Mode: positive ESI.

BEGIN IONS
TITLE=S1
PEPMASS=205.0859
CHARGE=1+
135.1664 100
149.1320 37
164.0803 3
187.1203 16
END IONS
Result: Composition C12H13O3+; not identified further. A better scan would help confirm this. Much of the strong signal is not assigned to this ion. Retention 1529 s.

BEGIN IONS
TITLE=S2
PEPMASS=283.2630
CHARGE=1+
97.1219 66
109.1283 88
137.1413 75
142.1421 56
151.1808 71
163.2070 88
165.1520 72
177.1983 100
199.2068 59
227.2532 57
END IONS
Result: Tentative composition C18H35O2+. Much of the strong signal is not assigned to this ion. Retention 1524 s.

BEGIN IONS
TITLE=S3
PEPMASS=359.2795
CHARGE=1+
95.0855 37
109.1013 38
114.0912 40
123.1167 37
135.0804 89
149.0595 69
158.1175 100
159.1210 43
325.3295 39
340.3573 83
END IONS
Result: Tentative composition C20H39O5+. Another ion of the same compound would help confirm this. Retention 1514 s.

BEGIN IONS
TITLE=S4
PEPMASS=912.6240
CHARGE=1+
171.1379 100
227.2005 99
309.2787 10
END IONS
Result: Tentative composition C46H90NO16+. Retention 1488 s.
Assigned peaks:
  171.1379 C10H19O2+
  227.2005 C14H27O2+
  309.2787 C20H37O2+

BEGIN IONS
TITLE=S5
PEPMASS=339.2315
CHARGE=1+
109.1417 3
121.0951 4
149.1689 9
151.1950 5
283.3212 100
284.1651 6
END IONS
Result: Composition C23H31O2+; not identified further. A better scan would help confirm this. Much of the strong signal is not assigned to this ion. Retention 1488 s.

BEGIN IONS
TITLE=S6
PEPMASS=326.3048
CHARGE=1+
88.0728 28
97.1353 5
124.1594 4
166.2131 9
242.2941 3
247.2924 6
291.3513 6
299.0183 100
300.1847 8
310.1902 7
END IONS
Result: Tentative composition C20H40NO2+. Much of the strong signal is not assigned to this ion. Retention 1491 s.

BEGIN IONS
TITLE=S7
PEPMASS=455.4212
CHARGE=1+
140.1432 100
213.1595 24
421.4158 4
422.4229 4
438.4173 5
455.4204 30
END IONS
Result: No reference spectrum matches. Formula candidates: C27H55N2O3+, score 0.24. By mass alone: 140.1432 C9H18N+. Retention 1511 s.

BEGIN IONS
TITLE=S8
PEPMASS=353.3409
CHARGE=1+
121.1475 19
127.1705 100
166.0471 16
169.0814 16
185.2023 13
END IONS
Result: Composition C23H45O2+; not identified further. A better scan would help confirm this. Much of the strong signal is not assigned to this ion. Retention 1476 s.

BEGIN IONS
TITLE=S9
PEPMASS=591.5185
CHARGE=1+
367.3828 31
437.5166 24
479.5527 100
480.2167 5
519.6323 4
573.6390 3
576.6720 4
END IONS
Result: Likely inorganic or metal-containing ion. Retention 1546 s.

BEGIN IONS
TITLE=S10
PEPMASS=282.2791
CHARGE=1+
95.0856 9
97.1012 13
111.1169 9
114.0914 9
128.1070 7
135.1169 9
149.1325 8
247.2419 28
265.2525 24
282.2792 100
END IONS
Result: A weak lead: FA 18:1 amide, C18H35NO, [M+H]+. Retention 1526 s.
Assigned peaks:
  95.0856 C7H11+
  97.1012 C7H13+
  111.1169 C8H15+
  114.0914 C6H12NO+
  128.1070 C7H14NO+
  135.1169 C10H15+
  149.1325 C11H17+
  247.2419 C18H31+ (loss of H2O + NH3)
  265.2525 C18H33O+ (loss of NH3)
  282.2792 C18H36NO+ precursor

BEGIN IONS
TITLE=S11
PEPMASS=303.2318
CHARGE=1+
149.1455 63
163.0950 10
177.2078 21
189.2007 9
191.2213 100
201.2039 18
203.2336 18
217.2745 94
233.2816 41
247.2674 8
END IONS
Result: Composition C20H31O2+; not identified further. A better scan would help confirm this. Much of the strong signal is not assigned to this ion. Retention 1516 s.

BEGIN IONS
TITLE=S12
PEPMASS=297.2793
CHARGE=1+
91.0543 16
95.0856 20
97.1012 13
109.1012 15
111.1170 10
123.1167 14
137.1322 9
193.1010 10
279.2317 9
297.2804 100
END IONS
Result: Ion C19H37O2+, likely [M+H]+ of C19H36O2; structure open. Retention 1507 s.
Assigned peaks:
  91.0543 C7H7+
  95.0856 C7H11+
  97.1012 C7H13+
  109.1012 C8H13+
  111.1170 C8H15+
  123.1167 C9H15+
  137.1322 C10H17+
  297.2804 C19H37O2+ precursor

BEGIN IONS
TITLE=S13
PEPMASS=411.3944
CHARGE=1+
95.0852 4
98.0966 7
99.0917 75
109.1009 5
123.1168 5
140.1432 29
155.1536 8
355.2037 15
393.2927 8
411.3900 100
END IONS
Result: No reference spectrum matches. Formula candidates: C25H51N2O2+, score 0.35. By mass alone: 155.1536 C9H19N2+, 140.1432 C9H18N+, 123.1168 C9H15+, 109.1009 C8H13+, 99.0917 C5H11N2+, 98.0966 C6H12N+, 95.0852 C7H11+. Retention 1483 s.

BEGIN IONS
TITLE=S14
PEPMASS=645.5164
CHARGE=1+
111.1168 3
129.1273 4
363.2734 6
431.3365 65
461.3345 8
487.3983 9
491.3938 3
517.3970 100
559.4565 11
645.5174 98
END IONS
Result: Likely inorganic or metal-containing ion. A better scan would help confirm this. Retention 1496 s.

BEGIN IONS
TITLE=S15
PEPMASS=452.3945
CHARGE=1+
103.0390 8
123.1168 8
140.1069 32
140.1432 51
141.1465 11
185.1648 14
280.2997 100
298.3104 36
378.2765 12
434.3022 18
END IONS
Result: Composition C24H54NO6+; not identified further. A better scan would help confirm this. Retention 1495 s.

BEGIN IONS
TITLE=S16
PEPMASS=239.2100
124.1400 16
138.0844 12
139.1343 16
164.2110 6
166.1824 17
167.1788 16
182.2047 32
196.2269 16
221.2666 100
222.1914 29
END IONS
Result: Composition C14H27N2O+; not identified further. A better scan would help confirm this. Much of the strong signal is not assigned to this ion. Retention 1536 s.

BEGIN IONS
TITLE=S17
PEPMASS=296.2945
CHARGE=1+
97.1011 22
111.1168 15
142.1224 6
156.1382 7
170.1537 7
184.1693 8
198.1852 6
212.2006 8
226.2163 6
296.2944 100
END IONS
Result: Ion C19H38NO+, likely [M+H]+ of C19H37NO; structure open. Retention 1565 s.
Assigned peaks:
  97.1011 C7H13+
  111.1168 C8H15+
  142.1224 C8H16NO+
  156.1382 C9H18NO+
  170.1537 C10H20NO+
  184.1693 C11H22NO+
  198.1852 C12H24NO+ (loss of C7H14)
  212.2006 C13H26NO+ (loss of C6H12)
  226.2163 C14H28NO+ (loss of C5H10)
  296.2944 C19H38NO+ precursor

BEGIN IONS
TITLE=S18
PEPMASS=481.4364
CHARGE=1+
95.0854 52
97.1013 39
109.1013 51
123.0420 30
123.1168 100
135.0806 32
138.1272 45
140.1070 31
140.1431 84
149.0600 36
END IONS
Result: Tentative composition C29H57N2O3+. Another ion of the same compound would help confirm this. Retention 1575 s.
Assigned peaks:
  95.0854 C7H11+
  97.1013 C7H13+
  109.1013 C8H13+
  123.1168 C9H15+
  135.0806 C9H11O+
  138.1272 C9H16N+
  140.1070 C8H14NO+
  140.1431 C9H18N+
  149.0600 C9H9O2+

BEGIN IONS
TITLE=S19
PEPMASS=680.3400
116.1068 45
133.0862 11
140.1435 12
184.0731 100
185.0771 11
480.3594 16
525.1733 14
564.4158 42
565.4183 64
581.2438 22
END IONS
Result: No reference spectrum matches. Formula: undetermined. By mass alone: 140.1435 C9H18N+, 133.0862 C6H13O3+. Retention 1464 s.

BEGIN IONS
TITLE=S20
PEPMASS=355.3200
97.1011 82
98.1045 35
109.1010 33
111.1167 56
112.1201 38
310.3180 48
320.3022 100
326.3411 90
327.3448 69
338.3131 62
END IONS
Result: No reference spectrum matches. Formula: undetermined. By mass alone: 111.1167 C8H15+, 109.1010 C8H13+, 97.1011 C7H13+. Retention 1502 s.

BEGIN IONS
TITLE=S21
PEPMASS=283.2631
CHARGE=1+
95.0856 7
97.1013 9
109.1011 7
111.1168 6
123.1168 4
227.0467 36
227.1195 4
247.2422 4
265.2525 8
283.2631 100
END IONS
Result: Ion C18H35O2+, likely [M+H]+ of C18H34O2; structure open. Retention 1457 s.
Assigned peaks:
  95.0856 C7H11+
  97.1013 C7H13+
  109.1011 C8H13+
  111.1168 C8H15+
  123.1168 C9H15+
  247.2422 C18H31+ (loss of 2 H2O)
  265.2525 C18H33O+ (loss of H2O)
  283.2631 C18H35O2+ precursor

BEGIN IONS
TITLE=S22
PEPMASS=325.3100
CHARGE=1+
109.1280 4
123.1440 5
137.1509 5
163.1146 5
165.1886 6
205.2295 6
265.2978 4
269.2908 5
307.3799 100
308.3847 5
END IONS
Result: Composition C21H41O2+; not identified further. A better scan would help confirm this. Much of the strong signal is not assigned to this ion. Retention 1541 s.

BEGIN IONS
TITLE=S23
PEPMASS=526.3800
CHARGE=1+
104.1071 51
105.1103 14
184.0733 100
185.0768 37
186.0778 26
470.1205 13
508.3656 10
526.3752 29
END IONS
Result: Tentative composition C26H55NO7P+. The selected precursor is its M+2 isotope peak. Retention 1484 s.

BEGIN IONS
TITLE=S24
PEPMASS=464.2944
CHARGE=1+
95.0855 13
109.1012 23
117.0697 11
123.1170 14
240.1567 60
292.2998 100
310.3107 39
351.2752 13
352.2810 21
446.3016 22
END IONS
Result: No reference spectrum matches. Formula: undetermined. By mass alone: 123.1170 C9H15+, 117.0697 C9H9+, 109.1012 C8H13+, 95.0855 C7H11+. Retention 1486 s.

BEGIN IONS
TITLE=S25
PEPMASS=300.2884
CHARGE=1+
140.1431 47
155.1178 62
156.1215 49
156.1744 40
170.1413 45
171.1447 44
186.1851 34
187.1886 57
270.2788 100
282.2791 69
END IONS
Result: Ion C18H38NO2+, likely [M+H]+ of C18H37NO2; structure open. Retention 1461 s.
Assigned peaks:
  140.1431 C9H18N+
  156.1744 C10H22N+
  186.1851 C11H24NO+
  270.2788 C17H36NO+ (loss of CH2O)
  282.2791 C18H36NO+ (loss of H2O)

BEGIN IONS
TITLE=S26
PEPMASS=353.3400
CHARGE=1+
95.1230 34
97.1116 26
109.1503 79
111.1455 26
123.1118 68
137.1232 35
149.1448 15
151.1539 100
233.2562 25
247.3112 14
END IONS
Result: Composition C23H45O2+; not identified further. A better scan would help confirm this. Much of the strong signal is not assigned to this ion. Retention 1537 s.

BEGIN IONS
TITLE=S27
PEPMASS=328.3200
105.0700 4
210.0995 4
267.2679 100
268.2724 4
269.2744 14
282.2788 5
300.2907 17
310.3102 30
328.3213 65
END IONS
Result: A weak lead: NAE 18:0, C20H41NO2, [M+H]+. Retention 1508 s.
Assigned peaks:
  105.0700 C8H9+
  267.2679 C18H35O+ (loss of C2H7NO)
  282.2788 C18H36NO+ (loss of C2H6O)
  300.2907 C18H38NO2+ (loss of C2H4)
  310.3102 C20H40NO+ (loss of H2O)
  328.3213 C20H42NO2+ precursor

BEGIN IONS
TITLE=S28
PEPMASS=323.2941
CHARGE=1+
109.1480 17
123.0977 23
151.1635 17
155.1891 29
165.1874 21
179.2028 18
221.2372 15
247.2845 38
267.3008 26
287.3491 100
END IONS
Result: Tentative composition C21H39O2+. A better scan would help confirm this. Much of the strong signal is not assigned to this ion. Retention 1534 s.

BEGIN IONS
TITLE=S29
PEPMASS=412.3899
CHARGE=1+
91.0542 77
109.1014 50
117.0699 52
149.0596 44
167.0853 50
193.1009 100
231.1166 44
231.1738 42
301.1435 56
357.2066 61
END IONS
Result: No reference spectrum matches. Formula: undetermined. By mass alone: 117.0699 C9H9+, 109.1014 C8H13+, 91.0542 C7H7+. Possible markers: 91.0542 (benzyl or tropylium). Retention 1503 s.

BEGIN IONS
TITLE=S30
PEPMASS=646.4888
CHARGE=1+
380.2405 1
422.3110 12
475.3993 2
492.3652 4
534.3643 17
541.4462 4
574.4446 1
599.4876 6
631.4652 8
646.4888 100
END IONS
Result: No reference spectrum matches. Formula candidates: C35H68NO9+, score 0.25. Retention 1480 s.

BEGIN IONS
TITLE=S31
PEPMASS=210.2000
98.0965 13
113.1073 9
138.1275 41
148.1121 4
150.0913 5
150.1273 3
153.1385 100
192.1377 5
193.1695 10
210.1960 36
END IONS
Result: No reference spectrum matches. Formula: undetermined. Retention 1460 s.

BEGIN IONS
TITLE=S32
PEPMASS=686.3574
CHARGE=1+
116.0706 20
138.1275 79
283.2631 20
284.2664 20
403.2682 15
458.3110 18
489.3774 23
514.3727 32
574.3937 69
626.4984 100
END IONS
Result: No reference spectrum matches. Formula: undetermined. By mass alone: 138.1275 C9H16N+, 116.0706 C5H10NO2+. Retention 1569 s.

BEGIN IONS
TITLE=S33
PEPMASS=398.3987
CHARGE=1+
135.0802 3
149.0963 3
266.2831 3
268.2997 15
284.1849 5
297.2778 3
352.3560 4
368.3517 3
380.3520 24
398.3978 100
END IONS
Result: Tentative composition C25H52NO2+. A better scan would help confirm this. Retention 1488 s.

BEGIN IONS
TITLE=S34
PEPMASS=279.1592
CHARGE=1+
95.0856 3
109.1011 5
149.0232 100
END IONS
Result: [M+H]+ of C16H22O4; a weak lead is Dibutyl phthalate, CCCCOC(=O)c1ccccc1C(=O)OCCCC or something close to it. Class: Benzene and substituted derivatives. Retention 1481 s.
Possible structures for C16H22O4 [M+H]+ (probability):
  50% Dibutyl phthalate, CCCCOC(=O)c1ccccc1C(=O)OCCCC
  7% Diisobutyl phthalate, CC(C)COC(=O)c1ccccc1C(=O)OCC(C)C
  5% MEHP, CCCCC(CC)COC(=O)c1ccccc1C(=O)O
  38% other
Assigned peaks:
  109.1011 C8H13+
  149.0232 C8H5O3+

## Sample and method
Organism or sample type: Homo sapiens
MS platform: LTQ Orbitrap Velos
Study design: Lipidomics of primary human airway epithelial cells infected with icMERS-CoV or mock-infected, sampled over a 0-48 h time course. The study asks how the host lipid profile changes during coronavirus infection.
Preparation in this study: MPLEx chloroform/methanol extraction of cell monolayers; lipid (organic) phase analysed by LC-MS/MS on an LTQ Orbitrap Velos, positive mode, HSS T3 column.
Run details: treatment: mock infection; material: primary human airway epithelial cells; method: lipidomics LC-MS/MS positive mode, HSS T3 column, LTQ Orbitrap Velos; time: 48 h
Dataset: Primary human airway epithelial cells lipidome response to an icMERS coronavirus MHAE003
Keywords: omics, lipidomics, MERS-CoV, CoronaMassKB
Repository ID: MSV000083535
